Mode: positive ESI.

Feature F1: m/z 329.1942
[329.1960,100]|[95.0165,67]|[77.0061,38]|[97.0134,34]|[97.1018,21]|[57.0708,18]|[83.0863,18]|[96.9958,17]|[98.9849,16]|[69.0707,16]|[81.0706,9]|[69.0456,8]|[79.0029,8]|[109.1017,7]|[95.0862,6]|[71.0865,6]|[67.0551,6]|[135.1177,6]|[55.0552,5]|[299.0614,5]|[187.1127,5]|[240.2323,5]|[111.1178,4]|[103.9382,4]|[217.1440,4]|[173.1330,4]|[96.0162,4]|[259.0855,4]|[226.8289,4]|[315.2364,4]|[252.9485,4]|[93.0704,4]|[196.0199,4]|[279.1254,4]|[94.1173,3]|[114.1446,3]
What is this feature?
Fragments with one fitting formula: 173.1330 C13H17+, 135.1177 C10H15+, 111.1178 C8H15+, 109.1017 C8H13+, 97.1018 C7H13+, 95.0862 C7H11+, 93.0704 C7H9+, 83.0863 C6H11+, 81.0706 C6H9+, 69.0707 C5H9+, 69.0456 C3H5N2+, 67.0551 C5H7+. Formula: undetermined. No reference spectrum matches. Eluted at 885 s.

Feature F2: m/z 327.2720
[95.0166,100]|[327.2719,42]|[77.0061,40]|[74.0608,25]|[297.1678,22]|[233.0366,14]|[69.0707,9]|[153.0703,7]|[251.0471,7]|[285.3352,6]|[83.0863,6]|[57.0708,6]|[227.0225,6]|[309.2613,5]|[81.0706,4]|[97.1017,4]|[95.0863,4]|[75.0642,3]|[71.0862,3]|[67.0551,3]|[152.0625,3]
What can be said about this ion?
Fragments with one fitting formula: 83.0863 C6H11+, 74.0608 C3H8NO+, 69.0707 C5H9+, 57.0708 C4H9+. Formula: undetermined. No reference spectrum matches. Eluted at 880 s.

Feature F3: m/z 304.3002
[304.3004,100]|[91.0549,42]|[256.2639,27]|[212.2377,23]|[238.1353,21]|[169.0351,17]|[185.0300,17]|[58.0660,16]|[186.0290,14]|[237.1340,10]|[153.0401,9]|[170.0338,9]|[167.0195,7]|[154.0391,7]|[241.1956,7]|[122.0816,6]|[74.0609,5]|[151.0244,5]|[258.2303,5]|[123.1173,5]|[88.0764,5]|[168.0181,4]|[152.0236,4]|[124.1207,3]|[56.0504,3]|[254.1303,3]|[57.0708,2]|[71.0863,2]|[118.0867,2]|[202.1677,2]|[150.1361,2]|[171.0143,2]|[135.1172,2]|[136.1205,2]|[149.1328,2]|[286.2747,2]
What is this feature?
Tentatively Benzododecinium, CCCCCCCCCCCC[N+](C)(C)Cc1ccccc1 or a related isomer (C21H38N, [M]+). Eluted at 876 s.

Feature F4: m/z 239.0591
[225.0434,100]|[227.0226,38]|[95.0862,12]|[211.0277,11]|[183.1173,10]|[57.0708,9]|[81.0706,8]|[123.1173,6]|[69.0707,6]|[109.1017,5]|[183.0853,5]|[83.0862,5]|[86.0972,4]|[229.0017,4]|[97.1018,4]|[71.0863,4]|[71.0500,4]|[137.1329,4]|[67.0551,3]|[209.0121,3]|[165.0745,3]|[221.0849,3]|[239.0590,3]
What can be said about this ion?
Neutral losses: C2H4 to 211.0277. Fragments with one fitting formula: 95.0862 C7H11+, 83.0862 C6H11+, 81.0706 C6H9+, 69.0707 C5H9+, 57.0708 C4H9+. Formula: undetermined. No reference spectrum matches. Eluted at 875 s.

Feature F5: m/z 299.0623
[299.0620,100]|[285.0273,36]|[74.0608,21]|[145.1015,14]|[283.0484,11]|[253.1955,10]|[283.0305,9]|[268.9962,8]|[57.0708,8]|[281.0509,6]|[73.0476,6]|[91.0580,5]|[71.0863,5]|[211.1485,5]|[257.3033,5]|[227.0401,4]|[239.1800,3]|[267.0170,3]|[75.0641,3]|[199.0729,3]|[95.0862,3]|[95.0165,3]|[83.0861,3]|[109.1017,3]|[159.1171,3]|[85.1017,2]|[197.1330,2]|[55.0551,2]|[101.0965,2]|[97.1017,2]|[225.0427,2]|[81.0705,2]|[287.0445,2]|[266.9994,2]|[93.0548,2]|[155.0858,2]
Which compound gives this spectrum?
Fragments with one fitting formula: 97.1017 C7H13+, 95.0862 C7H11+, 93.0548 C3H9O3+, 85.1017 C6H13+, 83.0861 C6H11+, 81.0705 C6H9+, 74.0608 C3H8NO+, 71.0863 C5H11+, 57.0708 C4H9+, 55.0551 C4H7+. Formula: undetermined. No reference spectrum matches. Eluted at 875 s.

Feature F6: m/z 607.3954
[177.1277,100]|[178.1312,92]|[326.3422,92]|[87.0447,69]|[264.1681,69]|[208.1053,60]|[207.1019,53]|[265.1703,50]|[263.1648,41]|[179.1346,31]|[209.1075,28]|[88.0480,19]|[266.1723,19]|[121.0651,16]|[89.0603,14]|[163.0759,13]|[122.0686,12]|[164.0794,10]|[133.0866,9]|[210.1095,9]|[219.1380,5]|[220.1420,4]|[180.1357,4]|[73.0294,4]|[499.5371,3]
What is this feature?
Fragments with one fitting formula: 133.0866 C6H13O3+, 121.0651 C8H9O+, 89.0603 C4H9O2+, 87.0447 C4H7O2+. Formula: undetermined. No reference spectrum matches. Eluted at 878 s.

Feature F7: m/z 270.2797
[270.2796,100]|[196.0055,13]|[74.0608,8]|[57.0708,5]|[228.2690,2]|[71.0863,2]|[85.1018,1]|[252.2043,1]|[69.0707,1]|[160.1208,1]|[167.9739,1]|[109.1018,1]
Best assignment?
Ion C17H36NO+, likely [M+H]+ of C17H35NO; structure open. Eluted at 884 s.
Peak assignments: 270.2796 = C17H36NO+ precursor | 228.2690 = C15H34N+ loss of C2H2O | 109.1018 = C8H13+ | 85.1018 = C6H13+ | 74.0608 = C3H8NO+ | 71.0863 = C5H11+ | 69.0707 = C5H9+ | 57.0708 = C4H9+

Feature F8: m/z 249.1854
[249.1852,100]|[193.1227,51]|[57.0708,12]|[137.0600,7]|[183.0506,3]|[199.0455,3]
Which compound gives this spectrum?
[M+H]+ of C16H24O2, probably 3',5'-Bis(tert-butyl)-4'-hydroxyacetophenone, CC(=O)c1cc(C(C)(C)C)c(O)c(C(C)(C)C)c1. Eluted at 885 s.
Possible structures for C16H24O2 [M+H]+ (probability): 3',5'-Bis(tert-butyl)-4'-hydroxyacetophenone, CC(=O)c1cc(C(C)(C)C)c(O)c(C(C)(C)C)c1 75% | 1-(3,5-ditert-butyl-2-hydroxyphenyl)ethanone, CC(=O)c1cc(C(C)(C)C)cc(C(C)(C)C)c1O 3% | 7-tert-butyl-2,2,8-trimethyl-3,4-dihydrochromen-6-ol, Cc1c2c(cc(O)c1C(C)(C)C)CCC(C)(C)O2 3% | not listed 19%
Peak assignments: 249.1852 = C16H25O2+ precursor | 193.1227 = C12H17O2+ from *c1cc(C(C)=O)cc(C(C)(C)C)c1O | 137.0600 = C8H9O2+ | 57.0708 = C4H9+ from *C(C)(C)C

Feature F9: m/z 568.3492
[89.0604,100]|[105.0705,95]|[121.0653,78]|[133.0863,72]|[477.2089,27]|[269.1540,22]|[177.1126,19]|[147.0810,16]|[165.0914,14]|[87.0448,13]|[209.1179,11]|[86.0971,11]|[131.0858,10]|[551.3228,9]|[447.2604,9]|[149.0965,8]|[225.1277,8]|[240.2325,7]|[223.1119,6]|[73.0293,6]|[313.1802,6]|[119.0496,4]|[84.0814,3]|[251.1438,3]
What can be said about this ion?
Ion C30H50NO9+, likely [M+NH4]+ of C30H46O9; structure open. Eluted at 876 s.
Possible structures for C30H46O9 [M+NH4]+ (probability): CC(c1ccccc1)c1ccc(OCCOCCOCCOCCOCCOCCOCCOCCO)cc1 (in silico) 10% | not listed 90%
Peak assignments: 551.3228 = C30H47O9+ loss of NH3 | 447.2604 = C22H39O9+ | 269.1540 = C18H21O2+ | 240.2325 = C15H30NO+ | 225.1277 = C16H17O+ | 223.1119 = C16H15O+ | 209.1179 = C12H17O3+ | 177.1126 = C8H17O4+ | 165.0914 = C10H13O2+ | 149.0965 = C10H13O+ | 147.0810 = C10H11O+ | 133.0863 = C6H13O3+ | 131.0858 = C10H11+ | 121.0653 = C8H9O+ | 105.0705 = C8H9+ | 89.0604 = C4H9O2+ | 87.0448 = C4H7O2+ | 73.0293 = C3H5O2+

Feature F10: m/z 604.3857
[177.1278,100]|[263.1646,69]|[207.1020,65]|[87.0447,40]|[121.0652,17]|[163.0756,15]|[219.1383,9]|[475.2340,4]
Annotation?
[M+NH4]+ of C34H50O8, probably Cc1cc(CCC(=O)OCCOCCOCCOC(=O)CCc2cc(C)c(O)c(C(C)(C)C)c2)cc(C(C)(C)C)c1O. Likely class: Benzene and substituted derivatives. Eluted at 882 s.
Possible structures for C34H50O8 [M+NH4]+ (probability): Cc1cc(CCC(=O)OCCOCCOCCOC(=O)CCc2cc(C)c(O)c(C(C)(C)C)c2)cc(C(C)(C)C)c1O 73% | not listed 27%
Peak assignments: 263.1646 = C16H23O3+ from *CCOC(=O)CCc1cc(C)c(O)c(C(C)(C)C)c1 | 219.1383 = C14H19O2+ from *C(=O)CCc1cc(C)c(O)c(C(C)(C)C)c1 | 207.1020 = C12H15O3+ | 177.1278 = C12H17O+ from *Cc1cc(C)c(O)c(C(C)(C)C)c1 | 163.0756 = C10H11O2+ | 121.0652 = C8H9O+ | 87.0447 = C4H7O2+

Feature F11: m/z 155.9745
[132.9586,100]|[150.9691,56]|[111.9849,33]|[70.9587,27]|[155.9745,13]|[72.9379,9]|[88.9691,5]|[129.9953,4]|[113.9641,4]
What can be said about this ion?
Likely inorganic or metal-containing ion. Eluted at 885 s.

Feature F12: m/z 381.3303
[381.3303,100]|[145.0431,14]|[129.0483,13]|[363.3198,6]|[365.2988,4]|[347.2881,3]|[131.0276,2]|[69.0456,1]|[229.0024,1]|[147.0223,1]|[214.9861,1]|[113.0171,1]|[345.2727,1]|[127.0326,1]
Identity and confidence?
Neutral losses: H2O to 363.3198. Fragments with one fitting formula: 69.0456 C3H5N2+. Formula: undetermined. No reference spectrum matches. Eluted at 881 s.

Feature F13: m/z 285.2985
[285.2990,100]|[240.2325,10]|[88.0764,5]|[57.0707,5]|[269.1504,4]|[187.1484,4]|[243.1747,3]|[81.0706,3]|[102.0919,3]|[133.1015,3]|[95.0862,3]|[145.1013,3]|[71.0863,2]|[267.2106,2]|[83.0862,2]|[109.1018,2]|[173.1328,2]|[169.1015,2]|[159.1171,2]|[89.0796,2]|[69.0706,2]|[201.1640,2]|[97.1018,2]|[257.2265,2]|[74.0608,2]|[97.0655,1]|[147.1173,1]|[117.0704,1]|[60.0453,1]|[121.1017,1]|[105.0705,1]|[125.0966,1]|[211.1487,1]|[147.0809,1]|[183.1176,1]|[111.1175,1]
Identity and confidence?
Fragments with one fitting formula: 83.0862 C6H11+, 81.0706 C6H9+, 74.0608 C3H8NO+, 71.0863 C5H11+, 69.0706 C5H9+, 60.0453 C2H6NO+, 57.0707 C4H9+. Formula: undetermined. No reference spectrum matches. Eluted at 881 s.

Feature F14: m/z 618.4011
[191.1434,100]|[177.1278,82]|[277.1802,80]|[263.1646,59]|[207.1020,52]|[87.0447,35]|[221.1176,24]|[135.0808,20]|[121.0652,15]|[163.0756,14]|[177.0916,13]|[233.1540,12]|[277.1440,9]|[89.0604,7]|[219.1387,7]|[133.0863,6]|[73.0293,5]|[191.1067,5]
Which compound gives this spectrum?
Ion C35H56NO8+, likely [M+NH4]+ of C35H52O8; structure open. Likely class: Benzene and substituted derivatives. Eluted at 885 s.
Possible structures for C35H52O8 [M+NH4]+ (probability): COc1c(C)cc(CCC(=O)OCCOCCOCCOC(=O)CCc2cc(C)c(O)c(C(C)(C)C)c2)cc1C(C)(C)C 6% | CCC(C)(C)c1cc(CCC(=O)OCCOCCOCCOC(=O)CCc2cc(C)c(O)c(C(C)(C)C)c2)cc(C)c1O (in silico) 5% | Cc1cc(CCC(=O)OCCOCCOCCOC(=O)CCc2cc(C(C)(C)C)c(O)c(C)c2C)cc(C(C)(C)C)c1O (in silico) 3% | not listed 86%
Peak assignments: 277.1802 = C17H25O3+ | 277.1440 = C16H21O4+ | 263.1646 = C16H23O3+ | 233.1540 = C15H21O2+ | 221.1176 = C13H17O3+ | 219.1387 = C14H19O2+ | 207.1020 = C12H15O3+ | 191.1434 = C13H19O+ | 191.1067 = C12H15O2+ | 177.1278 = C12H17O+ | 177.0916 = C11H13O2+ | 163.0756 = C10H11O2+ | 135.0808 = C9H11O+ | 121.0652 = C8H9O+ | 87.0447 = C4H7O2+ | 73.0293 = C3H5O2+

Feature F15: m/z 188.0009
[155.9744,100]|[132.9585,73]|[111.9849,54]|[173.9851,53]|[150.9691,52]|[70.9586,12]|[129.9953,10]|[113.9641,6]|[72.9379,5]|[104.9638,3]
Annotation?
Likely inorganic or metal-containing ion. Eluted at 886 s.

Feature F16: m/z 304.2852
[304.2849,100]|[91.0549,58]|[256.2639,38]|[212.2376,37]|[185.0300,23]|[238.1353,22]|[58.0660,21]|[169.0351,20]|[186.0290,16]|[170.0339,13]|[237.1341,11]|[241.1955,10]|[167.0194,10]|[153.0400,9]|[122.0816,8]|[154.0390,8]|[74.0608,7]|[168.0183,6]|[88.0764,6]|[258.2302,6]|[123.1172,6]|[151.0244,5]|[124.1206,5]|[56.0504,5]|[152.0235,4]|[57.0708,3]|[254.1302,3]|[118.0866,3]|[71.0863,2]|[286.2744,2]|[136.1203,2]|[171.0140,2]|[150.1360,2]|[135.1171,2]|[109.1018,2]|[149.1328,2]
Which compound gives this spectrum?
Best ion formula, uncertain: C17H38NO3+. Eluted at 877 s.
Peak assignments: 304.2849 = C17H38NO3+ precursor | 286.2744 = C17H36NO2+ loss of H2O | 256.2639 = C16H34NO+ loss of CH4O2 | 212.2376 = C14H30N+ loss of C3H8O3 | 123.1172 = C9H15+ | 122.0816 = C4H12NO3+ | 118.0866 = C5H12NO2+ | 91.0549 = C7H7+ | 88.0764 = C4H10NO+ | 74.0608 = C3H8NO+ | 71.0863 = C5H11+ | 58.0660 = C3H8N+ | 57.0708 = C4H9+ | 56.0504 = C3H6N+

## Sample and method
MS platform: Q Exactive
Run details: run type: blank
Study: Tiny Earth JGI strains Batch 1
Keywords: Tiny Earth, JGI, Antibiotic Discovery
